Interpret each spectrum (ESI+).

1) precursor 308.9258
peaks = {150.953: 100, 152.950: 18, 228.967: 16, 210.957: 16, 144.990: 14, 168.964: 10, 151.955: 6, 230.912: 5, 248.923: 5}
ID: Likely inorganic or metal-containing ion. Elutes at 190 s.

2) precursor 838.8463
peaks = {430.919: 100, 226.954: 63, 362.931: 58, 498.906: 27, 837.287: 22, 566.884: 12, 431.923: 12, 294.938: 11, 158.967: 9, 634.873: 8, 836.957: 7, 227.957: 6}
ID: Probably not a sample metabolite as such: salt cluster ion, C12H8O20F6Na11+. Elutes at 1745 s.

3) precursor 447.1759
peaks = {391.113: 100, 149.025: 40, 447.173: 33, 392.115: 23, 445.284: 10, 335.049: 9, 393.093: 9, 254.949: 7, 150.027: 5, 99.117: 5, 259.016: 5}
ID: Mass differences fit C4H8 to 391.113. Small ions: 99.117 C7H15+. No formula scored well. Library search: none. Elutes at 955 s.

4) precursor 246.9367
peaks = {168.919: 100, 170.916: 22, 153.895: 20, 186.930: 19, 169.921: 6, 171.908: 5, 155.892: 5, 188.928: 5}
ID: Likely inorganic or metal-containing ion. Elutes at 226 s.

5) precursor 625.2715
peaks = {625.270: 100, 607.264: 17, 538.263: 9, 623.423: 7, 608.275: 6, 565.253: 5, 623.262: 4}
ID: Mass differences fit H2O to 607.264, C2H4O2 to 565.253. No formula scored well. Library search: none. Elutes at 1371 s.

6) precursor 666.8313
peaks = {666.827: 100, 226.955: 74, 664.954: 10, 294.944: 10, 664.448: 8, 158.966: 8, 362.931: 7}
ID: Likely inorganic or metal-containing ion. Elutes at 1729 s.

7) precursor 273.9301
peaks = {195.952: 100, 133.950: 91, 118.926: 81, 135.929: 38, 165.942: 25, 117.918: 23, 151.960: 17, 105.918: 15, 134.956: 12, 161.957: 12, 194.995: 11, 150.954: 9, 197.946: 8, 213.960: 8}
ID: Likely inorganic or metal-containing ion. Elutes at 224 s.

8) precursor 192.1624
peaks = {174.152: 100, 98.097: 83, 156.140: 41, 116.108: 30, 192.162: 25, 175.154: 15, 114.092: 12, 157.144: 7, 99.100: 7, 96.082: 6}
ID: [M+H]+ of C9H21NO3, probably Triisopropanolamine, CC(O)CN(CC(C)O)CC(C)O. Elutes at 132 s.
Structure candidates for C9H21NO3 [M+H]+, most likely first: Triisopropanolamine, CC(O)CN(CC(C)O)CC(C)O: 0.86 | something else: 0.14
Assigned peaks: 96.082 = C6H10N+ | 98.097 = C6H12N+ | 114.092 = C6H12NO+ | 116.108 = C6H14NO+ | 156.140 = C9H18NO+ | 174.152 = C9H20NO2+ | 192.162 = C9H22NO3+ precursor

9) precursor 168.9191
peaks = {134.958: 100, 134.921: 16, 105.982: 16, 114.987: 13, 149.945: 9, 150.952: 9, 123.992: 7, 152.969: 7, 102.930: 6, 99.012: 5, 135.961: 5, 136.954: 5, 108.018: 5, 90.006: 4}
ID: Likely inorganic or metal-containing ion. Elutes at 233 s.

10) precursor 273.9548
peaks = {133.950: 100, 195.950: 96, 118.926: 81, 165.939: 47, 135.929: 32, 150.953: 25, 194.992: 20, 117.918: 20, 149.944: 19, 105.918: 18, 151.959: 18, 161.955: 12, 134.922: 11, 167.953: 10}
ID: Likely inorganic or metal-containing ion. Elutes at 283 s.

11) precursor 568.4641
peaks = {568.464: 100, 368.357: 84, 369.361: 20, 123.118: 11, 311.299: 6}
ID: C33H62NO6+; most likely C33H61NO6 as [M+H]+. No structure assigned. Elutes at 1175 s.
Structure candidates for C33H61NO6 [M+H]+, most likely first: CCCCCCCCCCCCCCCCCC(=O)OCCN1C(C)(C)CC(OC(=O)CCC(=O)O)CC1(C)C (in silico): 0.22 | something else: 0.78
Assigned peaks: 123.118 = C9H15+ | 311.299 = C20H39O2+ | 368.357 = C23H46NO2+ | 568.464 = C33H62NO6+ precursor

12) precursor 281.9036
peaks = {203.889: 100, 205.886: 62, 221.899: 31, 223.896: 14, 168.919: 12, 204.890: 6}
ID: Likely inorganic or metal-containing ion. Elutes at 94 s.

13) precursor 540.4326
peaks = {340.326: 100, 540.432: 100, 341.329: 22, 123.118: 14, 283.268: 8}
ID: C31H58NO6+; most likely C31H57NO6 as [M+H]+. No structure assigned. Elutes at 1087 s.
Structure candidates for C31H57NO6 [M+H]+, most likely first: CCCCCCCCCCCCCCCC(=O)OCCN1C(C)(C)CC(OC(=O)CCC(=O)O)CC1(C)C (in silico): 0.23 | something else: 0.77
Assigned peaks: 123.118 = C9H15+ | 283.268 = C18H35O2+ | 340.326 = C21H42NO2+ | 540.432 = C31H58NO6+ precursor

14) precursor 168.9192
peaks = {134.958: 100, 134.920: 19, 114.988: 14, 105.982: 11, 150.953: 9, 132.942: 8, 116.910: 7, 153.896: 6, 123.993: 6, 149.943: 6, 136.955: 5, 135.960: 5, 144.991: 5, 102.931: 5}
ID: Likely inorganic or metal-containing ion. Elutes at 52 s.

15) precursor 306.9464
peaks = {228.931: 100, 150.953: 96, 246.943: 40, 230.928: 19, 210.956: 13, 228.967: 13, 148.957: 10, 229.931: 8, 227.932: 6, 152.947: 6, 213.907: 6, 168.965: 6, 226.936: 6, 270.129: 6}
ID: Likely inorganic or metal-containing ion. Elutes at 221 s.

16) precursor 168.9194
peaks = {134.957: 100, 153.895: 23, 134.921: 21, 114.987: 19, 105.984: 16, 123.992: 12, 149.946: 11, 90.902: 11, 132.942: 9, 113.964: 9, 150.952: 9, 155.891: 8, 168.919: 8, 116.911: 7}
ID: Likely inorganic or metal-containing ion. Elutes at 96 s.

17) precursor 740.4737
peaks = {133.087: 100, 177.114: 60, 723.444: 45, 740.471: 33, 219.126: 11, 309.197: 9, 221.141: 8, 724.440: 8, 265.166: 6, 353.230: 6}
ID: Likely HO-PEG16-OH, OCCOCCOCCOCCOCCOCCOCCOCCOCCOCCOCCOCCOCCOCCOCCOCCO or a close isomer (C32H66O17, [M+NH4]+). Elutes at 461 s.
Structure candidates for C32H66O17 [M+NH4]+, most likely first: HO-PEG16-OH, OCCOCCOCCOCCOCCOCCOCCOCCOCCOCCOCCOCCOCCOCCOCCOCCO: 0.40 | something else: 0.60
Assigned peaks: 133.087 = C6H13O3+ | 177.114 = C8H17O4+ | 219.126 = C10H19O5+ | 221.141 = C10H21O5+ | 265.166 = C12H25O6+ | 353.230 = C27H29+ | 723.444 = C32H67O17+ | 724.440 = C31H66NO17+ | 740.471 = C32H70NO17+ precursor

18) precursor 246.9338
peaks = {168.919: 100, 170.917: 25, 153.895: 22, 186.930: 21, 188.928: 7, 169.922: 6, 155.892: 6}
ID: Likely inorganic or metal-containing ion. Elutes at 232 s.

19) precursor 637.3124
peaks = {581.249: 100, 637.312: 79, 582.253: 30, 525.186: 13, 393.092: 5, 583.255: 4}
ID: Mass differences fit C4H8 to 581.249. Candidate ion formulas, none certain: C29H49O15+ 0.42. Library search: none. Elutes at 1346 s.

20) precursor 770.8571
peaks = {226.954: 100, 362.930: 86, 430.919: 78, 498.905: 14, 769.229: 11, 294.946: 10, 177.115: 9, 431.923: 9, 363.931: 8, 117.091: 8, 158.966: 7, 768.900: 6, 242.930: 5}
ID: Probably not a sample metabolite as such: salt cluster ion, C11H7O18F6Na10+. Elutes at 1746 s.

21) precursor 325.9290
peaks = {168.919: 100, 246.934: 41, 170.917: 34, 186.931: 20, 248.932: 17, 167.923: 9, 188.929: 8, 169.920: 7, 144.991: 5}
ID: Likely inorganic or metal-containing ion. Elutes at 192 s.

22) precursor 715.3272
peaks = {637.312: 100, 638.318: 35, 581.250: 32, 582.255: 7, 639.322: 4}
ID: No formula scored well. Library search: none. Elutes at 1349 s.

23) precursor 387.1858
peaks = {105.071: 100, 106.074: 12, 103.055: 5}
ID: [M+H]+ of C22H26O6; best candidate, uncertain: Cc1ccc(C2OC3COC(c4ccc(C)cc4)OC3C(C(O)CO)O2)cc1. Elutes at 876 s.
Structure candidates for C22H26O6 [M+H]+, most likely first: Cc1ccc(C2OC3COC(c4ccc(C)cc4)OC3C(C(O)CO)O2)cc1: 0.59 | something else: 0.41
Assigned peaks: 103.055 = C8H7+ | 105.071 = C8H9+

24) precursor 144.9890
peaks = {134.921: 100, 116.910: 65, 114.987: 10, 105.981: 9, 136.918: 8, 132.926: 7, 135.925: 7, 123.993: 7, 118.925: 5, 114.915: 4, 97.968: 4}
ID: Likely inorganic or metal-containing ion. Elutes at 167 s.

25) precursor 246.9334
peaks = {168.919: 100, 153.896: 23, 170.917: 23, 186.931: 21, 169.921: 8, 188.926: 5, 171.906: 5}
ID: Likely inorganic or metal-containing ion. Elutes at 77 s.

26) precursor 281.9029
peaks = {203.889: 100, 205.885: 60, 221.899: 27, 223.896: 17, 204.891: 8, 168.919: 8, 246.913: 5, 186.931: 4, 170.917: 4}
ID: Likely inorganic or metal-containing ion. Elutes at 234 s.

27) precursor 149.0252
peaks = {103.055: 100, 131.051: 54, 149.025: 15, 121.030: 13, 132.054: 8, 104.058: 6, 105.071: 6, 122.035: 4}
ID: Best ion formula, uncertain: C8H5O3+. Much of the strong signal is not assigned to this ion. Elutes at 907 s.

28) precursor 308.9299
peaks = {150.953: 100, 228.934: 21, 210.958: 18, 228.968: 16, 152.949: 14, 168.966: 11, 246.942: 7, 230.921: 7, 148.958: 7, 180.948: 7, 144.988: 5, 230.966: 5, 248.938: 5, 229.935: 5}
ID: Likely inorganic or metal-containing ion. Elutes at 215 s.

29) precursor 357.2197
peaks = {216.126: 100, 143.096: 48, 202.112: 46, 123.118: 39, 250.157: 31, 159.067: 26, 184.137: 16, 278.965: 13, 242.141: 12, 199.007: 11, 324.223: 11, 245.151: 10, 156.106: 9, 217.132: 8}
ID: Probably not a sample metabolite as such: magnesium adduct ion, MgC17H34N2O2Cl+. Elutes at 431 s.

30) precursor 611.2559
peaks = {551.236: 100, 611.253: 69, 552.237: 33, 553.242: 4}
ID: Mass differences fit C2H4O2 to 551.236. Candidate ion formulas, none certain: C33H39O11+ 0.11. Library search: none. Elutes at 1188 s.

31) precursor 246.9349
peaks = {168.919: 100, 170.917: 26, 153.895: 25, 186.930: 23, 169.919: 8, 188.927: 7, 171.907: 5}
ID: Likely inorganic or metal-containing ion. Elutes at 99 s.

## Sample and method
Species: Desmonostoc sp.
Instrument: impact
Fraction: BB5
Strain: Cc2 (strain 142)
Study: Fractionation of strain 142 and 5
